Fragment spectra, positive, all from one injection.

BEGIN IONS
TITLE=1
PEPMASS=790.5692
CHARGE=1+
57.0344 178 C3H5O+
57.0708 379 C4H9+
67.0550 132 C5H7+
69.0707 77 C5H9+
71.0737 76
71.0863 408 C5H11+
79.0549 89 C6H7+
81.0705 150 C6H9+
85.1018 311 C6H13+
86.0971 614 C5H12N+
91.0547 134 C7H7+
93.0704 98 C7H9+
95.0860 128 C7H11+
105.0705 107 C8H9+
107.0862 52 C8H11+
117.0706 48 C9H9+
119.0860 71 C9H11+
133.1015 89 C10H13+
146.9819 744 C2H5NaO4P+
300.2457 71
361.2739 559
362.2778 78
502.2935 49
607.5051 219
608.5108 56
731.4982 502 C41H73NaO7P+ loss of C3H9N
732.4984 125 C40H72NNaO7P+ loss of C4H10
790.5713 999 C44H82NNaO7P+ (precursor)
END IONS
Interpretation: Tentatively the lipid PC O-36:4 (C44H82NO7P, [M+Na]+). tR 8.1 min.

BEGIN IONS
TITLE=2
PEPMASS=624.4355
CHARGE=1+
57.0708 47 C4H9+
59.0612 183
60.0452 51 C2H6NO+
63.8940 26
67.0552 30
69.0705 38 C5H9+
71.0863 53 C5H11+
83.0863 33 C6H11+
91.9297 95
95.0862 99 C7H11+
97.1013 30
184.0752 33
280.2633 44
281.2673 29
313.2712 51
319.2425 37
394.2527 90 C21H38ClNNaO2+
395.2579 129 C20H40ClO5+
490.4617 166
512.4442 567
513.4457 123
547.4537 61 C32H64ClO4+ loss of C2NNaO
548.4206 781 C32H60ClNNaO2+ loss of C2H4O3
549.4225 156
588.4603 189 C34H63NNaO5+ loss of HCl
605.4540 112
613.1628 35
624.4355 999 C34H64ClNNaO5+ (precursor)
END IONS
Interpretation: Ion formula probably C34H64ClNNaO5+. tR 8.1 min.

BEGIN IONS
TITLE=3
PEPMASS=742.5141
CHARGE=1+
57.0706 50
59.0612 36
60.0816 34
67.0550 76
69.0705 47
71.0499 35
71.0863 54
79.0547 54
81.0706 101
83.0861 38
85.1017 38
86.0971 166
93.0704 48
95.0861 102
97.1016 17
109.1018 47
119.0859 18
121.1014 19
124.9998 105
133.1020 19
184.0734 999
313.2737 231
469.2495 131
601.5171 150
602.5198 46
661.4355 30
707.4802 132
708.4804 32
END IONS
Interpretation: Precursor loses H2O + NH3 to 707.4802. Small ions: 95.0861 C7H11+, 86.0971 C5H12N+, 81.0706 C6H9+, 79.0547 C6H7+, 71.0863 C5H11+, 67.0550 C5H7+, 57.0706 C4H9+. Formula: undetermined. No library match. tR 8.1 min.

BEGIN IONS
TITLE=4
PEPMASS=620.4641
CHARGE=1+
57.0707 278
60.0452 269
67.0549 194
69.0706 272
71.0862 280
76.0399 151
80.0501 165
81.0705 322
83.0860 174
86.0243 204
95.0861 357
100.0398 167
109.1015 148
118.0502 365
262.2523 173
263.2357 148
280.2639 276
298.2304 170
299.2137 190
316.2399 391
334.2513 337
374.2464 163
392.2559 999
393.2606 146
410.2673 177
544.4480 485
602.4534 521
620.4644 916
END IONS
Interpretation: Precursor loses H2O to 602.4534. Formula candidates: C33H67NO7P+ (100% of fragment height); C35H62N3O6+ (100% of fragment height). Top candidate: [M+H]+ of C33H66NO7P. Under C33H67NO7P+: main product ions: 602.4534 C33H65NO6P+, 544.4480 C31H63NO4P+, 410.2673 C19H41NO6P+, 392.2559 C19H39NO5P+, 374.2464 C19H37NO4P+, 334.2513 C17H37NO3P+, 280.2639 C18H34NO+, 262.2523 C18H32N+, 118.0502 C4H8NO3+, 109.1015 C8H13+, 100.0398 C4H6NO2+, 95.0861 C7H11+, 86.0243 C3H4NO2+, 83.0860 C6H11+, 81.0705 C6H9+, 80.0501 C5H6N+, 76.0399 C2H6NO2+, 71.0862 C5H11+, 69.0706 C5H9+, 67.0549 C5H7+, 60.0452 C2H6NO+, 57.0707 C4H9+. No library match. tR 8.1 min.

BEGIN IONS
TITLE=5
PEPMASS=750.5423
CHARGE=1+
53.0030 10
57.0343 168 C3H5O+
57.0707 471 C4H9+
58.0741 12
67.0550 38
69.0706 11
71.0863 541 C5H11+
79.0550 15
81.0706 31
85.1018 355 C6H13+
86.0973 11
88.1128 192 C5H14N+
91.0549 43 C7H7+
93.0704 31
95.0861 36
97.1016 12
98.9847 13
99.1175 30
105.0705 12
119.0860 32
121.1014 12
184.0734 67
339.2880 19
354.2775 30
609.5242 999
610.5281 353
649.9995 10
675.5121 17
END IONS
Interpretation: Ion formula C43H77NO7P+; adduct and structure open. Likely class: Glycerophospholipids. tR 8.1 min.

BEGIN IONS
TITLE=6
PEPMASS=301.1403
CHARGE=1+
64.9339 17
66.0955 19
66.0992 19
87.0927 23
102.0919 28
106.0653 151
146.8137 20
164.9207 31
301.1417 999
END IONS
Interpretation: Ion formula probably C16H22NaO4+. May be an in-source fragment. tR 8.1 min.

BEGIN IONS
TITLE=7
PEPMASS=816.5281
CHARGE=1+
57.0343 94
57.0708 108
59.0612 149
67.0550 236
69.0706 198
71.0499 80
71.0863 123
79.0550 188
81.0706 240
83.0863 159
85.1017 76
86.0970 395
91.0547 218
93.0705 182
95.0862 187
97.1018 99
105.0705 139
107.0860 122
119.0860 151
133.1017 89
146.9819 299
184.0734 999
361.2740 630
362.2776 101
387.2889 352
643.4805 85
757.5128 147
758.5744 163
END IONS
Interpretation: Small ions: 133.1017 C10H13+, 119.0860 C9H11+, 107.0860 C8H11+, 105.0705 C8H9+, 97.1018 C7H13+, 95.0862 C7H11+, 93.0705 C7H9+, 91.0547 C7H7+, 86.0970 C5H12N+, 85.1017 C6H13+, 83.0863 C6H11+, 81.0706 C6H9+, 79.0550 C6H7+, 71.0863 C5H11+, 69.0706 C5H9+, 67.0550 C5H7+, 59.0612 C2H7N2+, 57.0708 C4H9+, 57.0343 C3H5O+. Possible markers: 91.0547 (benzyl or tropylium). Formula: undetermined. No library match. tR 8.2 min.

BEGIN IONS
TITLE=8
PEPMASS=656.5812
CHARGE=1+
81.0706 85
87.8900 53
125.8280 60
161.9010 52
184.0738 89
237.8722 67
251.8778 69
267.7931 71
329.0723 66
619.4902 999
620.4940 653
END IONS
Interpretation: Ion formula probably C39H78NO6+. Much of the strong signal is not assigned to this ion. tR 8.2 min.

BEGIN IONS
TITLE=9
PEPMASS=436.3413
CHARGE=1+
57.0707 85 C4H9+
71.0863 157 C5H11+
81.0705 13
95.0860 18
113.1327 19
149.0234 999 C8H5O3+
150.0266 41
167.0339 163 C8H7O4+
279.1591 37
391.2858 16
END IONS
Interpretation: C26H46NO4+; most likely C26H42O4 as [M+NH4]+. No structure assigned. Likely class: Benzene and substituted derivatives. tR 8.2 min.
Structure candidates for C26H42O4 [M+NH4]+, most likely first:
  Dinonyl phthalate, CCCCCCCCCOC(=O)c1ccccc1C(=O)OCCCCCCCCC (11%)
  Octyl decyl phthalate, CCCCCCCCCCOC(=O)c1ccccc1C(=O)OCCCCCCCC (5%)
  1-O-heptyl 2-O-undecyl benzene-1,2-dicarboxylate, CCCCCCCCCCCOC(=O)c1ccccc1C(=O)OCCCCCCC (4%)
  bis(2-ethylheptyl) benzene-1,2-dicarboxylate, CCCCCC(CC)COC(=O)c1ccccc1C(=O)OCC(CC)CCCCC (3%)
  other (77%)

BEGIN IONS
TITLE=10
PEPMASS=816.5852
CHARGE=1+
57.0707 189 C4H9+
67.0550 314 C5H7+
69.0707 480 C5H9+
71.0738 121
71.0863 151 C5H11+
79.0549 222 C6H7+
81.0705 267 C6H9+
83.0862 399 C6H11+
85.1020 119 C6H13+
86.0971 805 C5H12N+
91.0548 221 C7H7+
93.0705 180 C7H9+
95.0860 250 C7H11+
97.1018 254 C7H13+
105.0702 168 C8H9+
107.0860 144 C8H11+
119.0859 191 C9H11+
121.1015 113 C9H13+
133.1010 113 C10H13+
146.9819 784 C2H5NaO4P+
184.0734 692
361.2736 999
362.2772 182
387.2892 112
633.5239 181
757.5152 481 C43H75NaO7P+ loss of C3H9N
758.5213 133
816.5873 906 C46H84NNaO7P+ (precursor)
END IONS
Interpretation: Ion formula probably C46H84NNaO7P+. tR 8.2 min.

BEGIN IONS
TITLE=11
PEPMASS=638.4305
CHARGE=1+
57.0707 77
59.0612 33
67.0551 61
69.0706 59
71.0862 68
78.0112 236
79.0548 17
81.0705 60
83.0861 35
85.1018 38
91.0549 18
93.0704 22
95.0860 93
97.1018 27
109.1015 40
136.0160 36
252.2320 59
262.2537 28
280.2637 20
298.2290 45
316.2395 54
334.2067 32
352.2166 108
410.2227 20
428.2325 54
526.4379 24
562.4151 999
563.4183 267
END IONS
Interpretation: Small ions: 95.0860 C7H11+, 81.0705 C6H9+, 71.0862 C5H11+, 69.0706 C5H9+, 67.0551 C5H7+, 57.0707 C4H9+. Formula: undetermined. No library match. tR 8.2 min.

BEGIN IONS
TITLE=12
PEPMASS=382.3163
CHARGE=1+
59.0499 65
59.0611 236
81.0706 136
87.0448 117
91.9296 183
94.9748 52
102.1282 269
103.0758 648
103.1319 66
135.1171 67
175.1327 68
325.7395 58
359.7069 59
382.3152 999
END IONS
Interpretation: Small ions: 135.1171 C10H15+, 102.1282 C6H16N+, 87.0448 C4H7O2+, 81.0706 C6H9+, 59.0611 C2H7N2+, 59.0499 C3H7O+. Formula candidates: C20H40N5O2+ (70% of fragment height). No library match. tR 8.3 min.

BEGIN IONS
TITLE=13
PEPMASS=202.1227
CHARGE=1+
102.0916 15
145.0883 12
173.0835 14
174.0914 431 C11H12NO+ loss of C2H4
175.0949 39
202.1227 999 C13H16NO+ (precursor)
END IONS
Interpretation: [M+H]+ of C13H15NO; best candidate, uncertain: 6-ethoxy-2,4-dimethylquinoline, CCOc1ccc2nc(C)cc(C)c2c1. tR 8.3 min.
Structure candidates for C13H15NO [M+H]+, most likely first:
  6-ethoxy-2,4-dimethylquinoline, CCOc1ccc2nc(C)cc(C)c2c1 (67%)
  other (33%)

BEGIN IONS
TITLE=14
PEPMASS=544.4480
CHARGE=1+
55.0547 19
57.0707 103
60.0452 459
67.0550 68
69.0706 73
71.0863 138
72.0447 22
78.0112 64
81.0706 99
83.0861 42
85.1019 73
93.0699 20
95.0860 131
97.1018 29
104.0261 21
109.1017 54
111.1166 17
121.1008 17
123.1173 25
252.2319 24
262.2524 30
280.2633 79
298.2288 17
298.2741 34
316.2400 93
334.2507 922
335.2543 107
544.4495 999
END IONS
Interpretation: Formula candidates: C31H63NO4P+ (95% of fragment height); C33H58N3O3+ (95% of fragment height). Top candidate: [M+H]+ of C31H62NO4P. Under C31H63NO4P+: peaks explained: 334.2507 C17H37NO3P+, 280.2633 C18H34NO+, 109.1017 C8H13+, 95.0860 C7H11+, 85.1019 C6H13+, 83.0861 C6H11+, 81.0706 C6H9+, 71.0863 C5H11+, 69.0706 C5H9+, 67.0550 C5H7+, 60.0452 C2H6NO+, 57.0707 C4H9+. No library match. tR 8.3 min.

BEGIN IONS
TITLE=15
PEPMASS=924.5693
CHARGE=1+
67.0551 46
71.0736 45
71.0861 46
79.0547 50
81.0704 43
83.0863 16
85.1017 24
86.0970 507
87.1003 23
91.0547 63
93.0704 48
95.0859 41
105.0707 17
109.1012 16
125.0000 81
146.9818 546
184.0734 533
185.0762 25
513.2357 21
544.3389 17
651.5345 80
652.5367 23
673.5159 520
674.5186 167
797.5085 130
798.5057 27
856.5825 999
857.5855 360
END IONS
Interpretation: Small ions: 91.0547 C7H7+, 86.0970 C5H12N+, 79.0547 C6H7+. Formula: undetermined. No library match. tR 8.3 min.

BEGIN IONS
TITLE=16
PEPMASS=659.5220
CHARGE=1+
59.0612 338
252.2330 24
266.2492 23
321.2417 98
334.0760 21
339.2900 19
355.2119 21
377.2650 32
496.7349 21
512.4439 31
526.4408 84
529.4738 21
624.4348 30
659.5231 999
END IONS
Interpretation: Ion formula C39H72NaO6+; adduct and structure open. Another ion of the same compound would help confirm this. tR 8.3 min.

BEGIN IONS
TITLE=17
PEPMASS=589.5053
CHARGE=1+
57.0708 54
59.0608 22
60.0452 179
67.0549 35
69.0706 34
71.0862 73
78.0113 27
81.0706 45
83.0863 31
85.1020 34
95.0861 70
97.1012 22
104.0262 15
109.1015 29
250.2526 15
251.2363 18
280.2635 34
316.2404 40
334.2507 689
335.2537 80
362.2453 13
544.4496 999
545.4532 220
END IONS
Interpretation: Precursor loses C2H7N to 544.4496. Small ions: 95.0861 C7H11+, 71.0862 C5H11+, 60.0452 C2H6NO+, 57.0708 C4H9+. Formula candidates: C35H65N4O3+ (95% of fragment height). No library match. tR 8.4 min.

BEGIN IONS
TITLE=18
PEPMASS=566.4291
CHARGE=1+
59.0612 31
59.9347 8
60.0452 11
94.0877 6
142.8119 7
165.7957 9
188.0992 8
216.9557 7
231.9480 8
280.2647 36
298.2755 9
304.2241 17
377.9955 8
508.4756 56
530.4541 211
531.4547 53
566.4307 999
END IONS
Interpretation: Precursor loses HCl to 530.4541. Small ions: 60.0452 C2H6NO+, 59.0612 C2H7N2+. Formula: undetermined. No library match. tR 8.4 min.

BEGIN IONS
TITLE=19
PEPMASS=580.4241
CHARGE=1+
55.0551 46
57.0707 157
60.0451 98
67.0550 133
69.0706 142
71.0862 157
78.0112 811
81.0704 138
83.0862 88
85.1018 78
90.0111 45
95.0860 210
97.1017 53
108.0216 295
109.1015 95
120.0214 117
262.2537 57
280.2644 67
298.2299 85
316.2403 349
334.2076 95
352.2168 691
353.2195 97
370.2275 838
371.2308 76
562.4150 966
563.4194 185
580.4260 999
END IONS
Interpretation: Precursor loses H2O to 562.4150. Small ions: 109.1015 C8H13+, 97.1017 C7H13+, 95.0860 C7H11+, 85.1018 C6H13+, 83.0862 C6H11+, 81.0704 C6H9+, 71.0862 C5H11+, 69.0706 C5H9+, 67.0550 C5H7+, 60.0451 C2H6NO+, 57.0707 C4H9+. Formula candidates: C30H62NO7S+ (97% of fragment height). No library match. tR 8.4 min.

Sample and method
Source: Homo sapiens
Extract: chloroform/methanol (2:1)
Material: plasma
Project: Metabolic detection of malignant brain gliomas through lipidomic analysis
